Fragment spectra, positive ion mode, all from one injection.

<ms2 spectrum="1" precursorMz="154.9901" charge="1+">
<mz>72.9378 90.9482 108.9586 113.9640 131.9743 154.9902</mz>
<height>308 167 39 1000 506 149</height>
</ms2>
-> Likely inorganic or metal-containing ion. Elutes at 240 s.

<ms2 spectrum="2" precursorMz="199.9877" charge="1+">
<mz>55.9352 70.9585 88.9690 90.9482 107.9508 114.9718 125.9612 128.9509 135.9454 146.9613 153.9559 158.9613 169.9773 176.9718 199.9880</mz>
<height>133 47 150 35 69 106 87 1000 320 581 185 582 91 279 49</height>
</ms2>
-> Likely inorganic or metal-containing ion. Elutes at 241 s.

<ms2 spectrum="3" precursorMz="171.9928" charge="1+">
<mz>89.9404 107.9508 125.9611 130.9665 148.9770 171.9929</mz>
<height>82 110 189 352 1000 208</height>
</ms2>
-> Likely inorganic or metal-containing ion. Elutes at 241 s.

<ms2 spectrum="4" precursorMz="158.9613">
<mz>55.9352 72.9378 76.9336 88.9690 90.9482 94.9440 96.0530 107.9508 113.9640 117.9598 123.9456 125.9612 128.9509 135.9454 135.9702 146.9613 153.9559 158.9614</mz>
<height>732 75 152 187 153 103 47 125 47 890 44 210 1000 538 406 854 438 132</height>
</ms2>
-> Likely inorganic or metal-containing ion. Elutes at 242 s.

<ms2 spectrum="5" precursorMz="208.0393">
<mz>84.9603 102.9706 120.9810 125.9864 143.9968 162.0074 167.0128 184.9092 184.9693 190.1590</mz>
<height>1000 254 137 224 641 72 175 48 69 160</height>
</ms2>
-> Likely calcium adduct ion: CaC7H10N3O2+. Elutes at 244 s.

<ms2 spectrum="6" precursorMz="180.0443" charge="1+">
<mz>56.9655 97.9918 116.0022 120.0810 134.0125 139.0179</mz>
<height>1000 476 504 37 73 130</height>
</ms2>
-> Likely calcium adduct ion: CaC6H10N3O+. Elutes at 244 s.

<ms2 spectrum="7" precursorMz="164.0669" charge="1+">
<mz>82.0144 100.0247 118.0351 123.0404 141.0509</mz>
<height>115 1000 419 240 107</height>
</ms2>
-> Likely magnesium adduct ion: MgC6H10N3O+. Elutes at 244 s.

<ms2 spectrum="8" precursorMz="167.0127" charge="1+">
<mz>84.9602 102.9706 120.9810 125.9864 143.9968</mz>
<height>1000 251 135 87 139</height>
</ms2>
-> Likely inorganic or metal-containing ion. Elutes at 245 s.

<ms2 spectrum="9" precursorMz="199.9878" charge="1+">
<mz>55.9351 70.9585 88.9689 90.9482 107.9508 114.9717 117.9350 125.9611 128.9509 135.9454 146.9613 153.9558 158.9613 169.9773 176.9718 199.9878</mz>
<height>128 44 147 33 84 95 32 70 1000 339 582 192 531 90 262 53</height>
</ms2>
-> Likely inorganic or metal-containing ion. Elutes at 246 s.

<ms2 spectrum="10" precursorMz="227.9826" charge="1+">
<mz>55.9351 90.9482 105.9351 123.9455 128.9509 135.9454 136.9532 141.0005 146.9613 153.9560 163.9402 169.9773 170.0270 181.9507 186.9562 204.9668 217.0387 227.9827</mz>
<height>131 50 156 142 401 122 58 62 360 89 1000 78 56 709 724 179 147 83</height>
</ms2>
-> Likely inorganic or metal-containing ion. Elutes at 247 s.

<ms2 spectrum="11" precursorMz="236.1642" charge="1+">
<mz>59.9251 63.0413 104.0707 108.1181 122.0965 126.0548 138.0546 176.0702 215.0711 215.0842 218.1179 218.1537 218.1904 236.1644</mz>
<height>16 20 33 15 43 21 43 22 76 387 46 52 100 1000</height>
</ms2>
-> Best ion formula, uncertain: C14H22NO2+. Elutes at 248 s.

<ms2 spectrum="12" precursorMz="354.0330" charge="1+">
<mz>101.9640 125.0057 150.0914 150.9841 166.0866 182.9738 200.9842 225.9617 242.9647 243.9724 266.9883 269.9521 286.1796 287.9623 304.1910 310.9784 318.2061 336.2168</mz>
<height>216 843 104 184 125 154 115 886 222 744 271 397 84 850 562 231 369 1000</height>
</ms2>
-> Likely inorganic or metal-containing ion. Elutes at 249 s.

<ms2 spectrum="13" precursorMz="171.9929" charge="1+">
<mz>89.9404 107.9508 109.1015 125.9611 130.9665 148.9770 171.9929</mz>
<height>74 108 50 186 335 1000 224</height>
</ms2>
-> Likely inorganic or metal-containing ion. Elutes at 249 s.

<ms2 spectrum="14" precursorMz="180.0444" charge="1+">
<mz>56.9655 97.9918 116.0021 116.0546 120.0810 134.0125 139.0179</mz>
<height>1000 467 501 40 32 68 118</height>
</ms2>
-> Likely calcium adduct ion: CaC6H10N3O+. Elutes at 250 s.

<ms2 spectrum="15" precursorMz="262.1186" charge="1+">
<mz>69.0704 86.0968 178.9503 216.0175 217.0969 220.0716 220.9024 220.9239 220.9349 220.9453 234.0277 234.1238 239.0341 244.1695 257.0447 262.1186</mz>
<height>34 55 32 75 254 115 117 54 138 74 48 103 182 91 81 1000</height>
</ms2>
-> Tentatively Imazapyr, CC(C)C1(C)NC(c2ncccc2C(=O)O)=NC1=O (C13H15N3O3, [M+H]+). Elutes at 251 s.

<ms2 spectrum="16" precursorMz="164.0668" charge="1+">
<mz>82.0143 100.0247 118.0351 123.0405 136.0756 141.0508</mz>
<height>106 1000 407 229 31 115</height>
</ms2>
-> Likely magnesium adduct ion: MgC6H10N3O+. Elutes at 251 s.

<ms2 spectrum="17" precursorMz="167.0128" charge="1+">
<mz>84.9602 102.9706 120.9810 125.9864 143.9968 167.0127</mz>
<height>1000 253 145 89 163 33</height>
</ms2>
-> Likely inorganic or metal-containing ion. Elutes at 251 s.

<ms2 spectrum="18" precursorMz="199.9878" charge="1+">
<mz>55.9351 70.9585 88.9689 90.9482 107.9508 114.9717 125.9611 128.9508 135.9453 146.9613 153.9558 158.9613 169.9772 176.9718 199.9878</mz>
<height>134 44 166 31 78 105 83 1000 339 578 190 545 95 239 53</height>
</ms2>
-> Likely inorganic or metal-containing ion. Elutes at 252 s.

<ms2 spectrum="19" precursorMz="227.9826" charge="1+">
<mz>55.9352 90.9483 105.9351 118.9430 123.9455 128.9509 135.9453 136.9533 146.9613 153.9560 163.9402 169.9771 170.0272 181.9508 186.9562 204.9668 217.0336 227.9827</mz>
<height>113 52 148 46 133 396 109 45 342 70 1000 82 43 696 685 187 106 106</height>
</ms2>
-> Likely inorganic or metal-containing ion. Elutes at 252 s.

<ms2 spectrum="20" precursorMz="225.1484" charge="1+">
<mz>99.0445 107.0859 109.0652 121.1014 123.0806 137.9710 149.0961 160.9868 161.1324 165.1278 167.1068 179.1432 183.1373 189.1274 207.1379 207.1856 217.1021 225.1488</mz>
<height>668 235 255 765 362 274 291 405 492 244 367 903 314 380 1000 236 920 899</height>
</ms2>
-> C13H21O3+; most likely C13H20O3 as [M+H]+. No structure assigned. Elutes at 253 s.
Peaks:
99.0445 = C5H7O2+
107.0859 = C8H11+
109.0652 = C7H9O+
121.1014 = C9H13+
123.0806 = C8H11O+
149.0961 = C10H13O+ (loss of C3H8O2)
161.1324 = C12H17+ (loss of CH2O2 + H2O)
165.1278 = C11H17O+ (loss of C2H4O2)
167.1068 = C10H15O2+ (loss of C3H6O)
179.1432 = C12H19O+ (loss of CH2O2)
183.1373 = C11H19O2+ (loss of C2H2O)
189.1274 = C13H17O+ (loss of 2 H2O)
207.1379 = C13H19O2+ (loss of H2O)
225.1488 = precursor

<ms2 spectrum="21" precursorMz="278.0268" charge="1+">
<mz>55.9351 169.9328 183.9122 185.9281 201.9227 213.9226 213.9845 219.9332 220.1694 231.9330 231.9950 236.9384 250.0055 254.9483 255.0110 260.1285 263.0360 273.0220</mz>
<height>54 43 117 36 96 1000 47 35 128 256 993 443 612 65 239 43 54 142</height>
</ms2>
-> Likely metal adduct ion. Elutes at 254 s.

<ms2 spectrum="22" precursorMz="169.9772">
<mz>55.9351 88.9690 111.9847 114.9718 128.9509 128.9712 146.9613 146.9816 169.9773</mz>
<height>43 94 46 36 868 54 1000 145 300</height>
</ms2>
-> Likely inorganic or metal-containing ion. Elutes at 254 s.

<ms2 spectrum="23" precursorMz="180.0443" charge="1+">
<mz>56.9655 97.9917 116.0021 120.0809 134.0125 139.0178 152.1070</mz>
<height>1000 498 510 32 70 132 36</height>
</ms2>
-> Likely calcium adduct ion: CaC6H10N3O+. Elutes at 255 s.

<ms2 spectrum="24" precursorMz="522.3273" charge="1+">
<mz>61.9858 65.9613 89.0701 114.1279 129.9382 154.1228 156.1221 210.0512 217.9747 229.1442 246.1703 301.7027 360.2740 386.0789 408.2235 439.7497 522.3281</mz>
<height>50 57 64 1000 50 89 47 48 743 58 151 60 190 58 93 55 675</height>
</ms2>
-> C25H48NO10+; most likely C25H47NO10 as [M+H]+. No structure assigned. A better scan would help confirm this. Elutes at 257 s.
Peaks:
114.1279 = C7H16N+
154.1228 = C9H16NO+
229.1442 = C12H21O4+
246.1703 = C12H24NO4+
360.2740 = C19H38NO5+
408.2235 = C18H34NO9+
522.3281 = precursor

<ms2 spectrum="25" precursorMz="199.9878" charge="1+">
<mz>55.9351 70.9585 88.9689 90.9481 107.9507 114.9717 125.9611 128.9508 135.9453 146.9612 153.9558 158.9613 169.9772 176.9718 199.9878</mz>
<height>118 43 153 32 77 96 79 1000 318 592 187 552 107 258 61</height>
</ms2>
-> Likely inorganic or metal-containing ion. Elutes at 258 s.

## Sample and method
Source given for the study: environmental samples
Sample metadata: method: laboratory 8; material: algae extract; extract: PPL solid-phase extraction
Dataset: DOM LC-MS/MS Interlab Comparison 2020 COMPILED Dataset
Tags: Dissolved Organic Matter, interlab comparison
